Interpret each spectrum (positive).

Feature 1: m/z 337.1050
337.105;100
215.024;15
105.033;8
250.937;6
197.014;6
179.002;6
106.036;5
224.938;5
Best ion formula, uncertain: C18H18NaO5+. This scan alone may not settle the call. It comes off at 738 s.

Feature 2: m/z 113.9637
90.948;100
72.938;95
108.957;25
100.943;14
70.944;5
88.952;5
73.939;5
Likely inorganic or metal-containing ion. It comes off at 743 s.

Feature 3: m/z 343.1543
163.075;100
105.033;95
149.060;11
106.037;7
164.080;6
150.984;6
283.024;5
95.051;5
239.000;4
[M+H]+ of C20H22O5; best candidate, uncertain: Di(propylene glycol) dibenzoate, CC(COCC(C)OC(=O)c1ccccc1)OC(=O)c1ccccc1. Likely class: Benzene and substituted derivatives. It comes off at 751 s.
Ranked candidates for C20H22O5 [M+H]+: Di(propylene glycol) dibenzoate, CC(COCC(C)OC(=O)c1ccccc1)OC(=O)c1ccccc1 (60%); 2-(2-benzoyloxypropoxy)propyl benzoate, CC(COC(=O)c1ccccc1)OCC(C)OC(=O)c1ccccc1 (11%); 3-(3-benzoyloxypropoxy)propyl benzoate, O=C(OCCCOCCCOC(=O)c1ccccc1)c1ccccc1 (10%); 2-(1-benzoyloxypropan-2-yloxy)propyl benzoate, CC(COC(=O)c1ccccc1)OC(C)COC(=O)c1ccccc1 (9%); none of these (10%)
Assigned peaks: 105.033 = C7H5O+; 149.060 = C9H9O2+; 163.075 = C10H11O2+

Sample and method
Sample origin: Homo sapiens
Mass spectrometer: maXis
Preparation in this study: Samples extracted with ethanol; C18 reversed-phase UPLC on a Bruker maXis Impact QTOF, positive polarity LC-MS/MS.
Method: C18 RP-UPLC maXis Impact positive mode
Clinical group: healthy late preterm infant
Material: feces
MassIVE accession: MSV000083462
